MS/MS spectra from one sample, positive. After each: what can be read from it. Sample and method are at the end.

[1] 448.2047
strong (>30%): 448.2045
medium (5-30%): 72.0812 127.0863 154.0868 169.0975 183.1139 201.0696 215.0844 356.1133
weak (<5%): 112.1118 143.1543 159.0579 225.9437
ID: By mass alone: 169.0975 C8H13N2O2+, 154.0868 C8H12NO2+, 143.1543 C8H19N2+, 127.0863 C6H11N2O+, 112.1118 C7H14N+, 72.0812 C4H10N+. Observed at 34 s.

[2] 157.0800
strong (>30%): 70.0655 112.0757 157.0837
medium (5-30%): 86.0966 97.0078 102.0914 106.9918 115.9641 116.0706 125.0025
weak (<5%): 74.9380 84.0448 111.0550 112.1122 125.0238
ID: By mass alone: 70.0655 C4H8N+. Observed at 36 s.

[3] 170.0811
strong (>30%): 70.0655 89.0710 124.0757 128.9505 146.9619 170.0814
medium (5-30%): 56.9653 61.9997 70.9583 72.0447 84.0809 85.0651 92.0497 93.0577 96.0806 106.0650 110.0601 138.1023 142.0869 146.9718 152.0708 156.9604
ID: Ion formula probably C8H12NO3+. Observed at 36 s.

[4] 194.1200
strong (>30%): 135.0441 [C8H7O2+ loss of C3H9N] 194.1169 [C11H16NO2+ (precursor)]
medium (5-30%): 58.0656 [C3H8N+] 69.0450 135.0912 149.1072 177.1022
ID: C11H16NO2+; most likely C11H15NO2 as [M+H]+. No structure assigned. Observed at 34 s.

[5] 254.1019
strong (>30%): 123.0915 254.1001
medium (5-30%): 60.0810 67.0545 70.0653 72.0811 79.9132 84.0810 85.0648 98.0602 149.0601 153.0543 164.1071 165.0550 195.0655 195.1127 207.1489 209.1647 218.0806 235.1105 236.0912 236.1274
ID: Neutral losses: H2O to 236.0912, 2 H2O to 218.0806. By mass alone: 164.1071 C10H14NO+, 153.0543 C8H9O3+, 123.0915 C7H11N2+, 98.0602 C5H8NO+, 85.0648 C5H9O+, 84.0810 C5H10N+, 72.0811 C4H10N+, 70.0653 C4H8N+, 67.0545 C5H7+, 60.0810 C3H10N+. Observed at 28 s.

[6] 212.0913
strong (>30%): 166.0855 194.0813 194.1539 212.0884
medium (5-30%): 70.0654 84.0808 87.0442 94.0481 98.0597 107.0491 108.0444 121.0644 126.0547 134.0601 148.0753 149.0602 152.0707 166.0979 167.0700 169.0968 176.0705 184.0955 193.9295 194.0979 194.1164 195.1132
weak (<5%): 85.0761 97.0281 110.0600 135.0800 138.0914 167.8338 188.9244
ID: Neutral losses: H2O to 194.0813, 2 H2O to 176.0705, CH2O2 to 166.0855, C2H4O2 to 152.0707. By mass alone: 166.0979 C8H12N3O+, 152.0707 C8H10NO2+, 138.0914 C8H12NO+, 135.0800 C9H11O+, 126.0547 C6H8NO2+, 121.0644 C8H9O+, 110.0600 C6H8NO+, 108.0444 C6H6NO+, 107.0491 C7H7O+, 98.0597 C5H8NO+, 97.0281 C5H5O2+, 87.0442 C4H7O2+, 84.0808 C5H10N+, 70.0654 C4H8N+. Observed at 27 s.

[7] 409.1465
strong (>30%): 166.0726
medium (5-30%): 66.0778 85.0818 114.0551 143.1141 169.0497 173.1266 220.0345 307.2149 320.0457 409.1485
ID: By mass alone: 169.0497 C8H9O4+, 166.0726 C6H8N5O+, 114.0551 C5H8NO2+. Ranked ion formulas (unconfirmed): C16H21N6O7+ (66% of fragment height). Observed at 36 s.

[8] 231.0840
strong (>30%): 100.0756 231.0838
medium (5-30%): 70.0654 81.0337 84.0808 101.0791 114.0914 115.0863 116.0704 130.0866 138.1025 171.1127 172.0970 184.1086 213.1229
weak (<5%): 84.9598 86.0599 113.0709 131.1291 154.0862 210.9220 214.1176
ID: By mass alone: 138.1025 C7H12N3+, 115.0863 C5H11N2O+, 100.0756 C5H10NO+, 84.0808 C5H10N+, 81.0337 C5H5O+, 70.0654 C4H8N+. Observed at 25 s.

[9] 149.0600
strong (>30%): 79.0545 [C6H7+ loss of C3H2O2] 103.0542 [C8H7+ loss of CH2O2] 107.0490 [C7H7O+ loss of C2H2O] 107.9506 125.9608 130.9660 149.0598 [C9H9O2+ (precursor)]
medium (5-30%): 71.9296 76.0758 81.0699 84.0444 89.9398 90.9033 91.0540 [C7H7+ loss of C2H2O2] 93.0699 [C7H9+ loss of C2O2] 94.0649 105.0337 [C7H5O+ loss of C2H4O] 116.9724 120.0806 121.0285 [C7H5O2+ loss of C2H4] 121.0647 [C8H9O+ loss of CO] 122.0599 130.0290 131.0326 131.0491 [C9H7O+ loss of H2O] 131.9298 132.1020
weak (<5%): 57.0340 [C3H5O+ loss of C6H4O] 67.0546 [C5H7+ loss of C4H2O2] 68.9974 [C3HO2+ loss of C6H8]
ID: C9H9O2+; most likely C9H8O2 as [M+H]+. No structure assigned. Observed at 31 s.

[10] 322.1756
strong (>30%): 84.0808 [C5H10N+] 130.0862 [C6H12NO2+] 322.1764 [C16H24N3O4+ (precursor)]
medium (5-30%): 123.0553 [C6H7N2O+] 195.0733 200.1284 [C10H18NO3+]
weak (<5%): 50.8982 85.0285 [C4H5O2+] 117.8554 138.0554 [C7H8NO2+] 278.1107
ID: Ion formula probably C16H24N3O4+. This ion alone may not settle the call. Observed at 27 s.

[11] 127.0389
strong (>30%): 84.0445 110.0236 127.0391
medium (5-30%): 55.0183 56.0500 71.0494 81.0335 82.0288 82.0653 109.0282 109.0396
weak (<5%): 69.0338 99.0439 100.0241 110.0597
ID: Ion formula C6H7O3+; adduct and structure open. Observed at 28 s.

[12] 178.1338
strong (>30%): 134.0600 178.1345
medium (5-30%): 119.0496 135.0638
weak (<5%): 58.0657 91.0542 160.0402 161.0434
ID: Ion formula probably C10H16N3+. This ion alone may not settle the call. Observed at 35 s.

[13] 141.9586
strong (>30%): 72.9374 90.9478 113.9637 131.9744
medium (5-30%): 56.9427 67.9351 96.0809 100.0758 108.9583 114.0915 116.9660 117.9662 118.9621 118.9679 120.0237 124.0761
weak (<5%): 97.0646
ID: Likely inorganic or metal-containing ion. Observed at 34 s.

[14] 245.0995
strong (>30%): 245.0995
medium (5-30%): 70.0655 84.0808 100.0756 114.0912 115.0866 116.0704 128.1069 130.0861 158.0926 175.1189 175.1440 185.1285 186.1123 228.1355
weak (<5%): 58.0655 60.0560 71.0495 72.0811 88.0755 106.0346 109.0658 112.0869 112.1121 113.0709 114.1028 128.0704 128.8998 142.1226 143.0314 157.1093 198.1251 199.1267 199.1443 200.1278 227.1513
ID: By mass alone: 128.0704 C6H10NO2+, 116.0704 C5H10NO2+, 115.0866 C5H11N2O+, 114.1028 C5H12N3+, 114.0912 C6H12NO+, 113.0709 C5H9N2O+, 112.0869 C5H10N3+, 100.0756 C5H10NO+, 88.0755 C4H10NO+, 84.0808 C5H10N+, 72.0811 C4H10N+, 71.0495 C4H7O+, 70.0655 C4H8N+. Observed at 28 s.

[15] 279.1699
strong (>30%): 84.0810 [C5H10N+] 130.0864 [C6H12NO2+] 279.1701 [C15H23N2O3+ (precursor)]
medium (5-30%): 70.0653 [C4H8N+] 80.0496 [C5H6N+] 204.0441
weak (<5%): 74.0603 [C3H8NO+] 78.9955 84.9541 88.0649 124.0880 142.0983 165.1025 [C9H13N2O+]
ID: Ion formula probably C15H23N2O3+. Likely class: Carboxylic acids and derivatives. Observed at 30 s.

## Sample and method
Source: Homo sapiens
MS platform: Q Exactive
Study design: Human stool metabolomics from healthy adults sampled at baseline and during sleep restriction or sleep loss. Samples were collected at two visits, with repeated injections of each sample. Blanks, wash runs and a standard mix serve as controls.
Time: visit 1
Treatment: baseline (normal sleep)
Method: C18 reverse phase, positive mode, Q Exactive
Extract: ethanol-water (9:1)
Material: stool
Dataset: ONR Primary - Stool
Keywords: metabolomics, GNPS, Humans, Sleep
Accession: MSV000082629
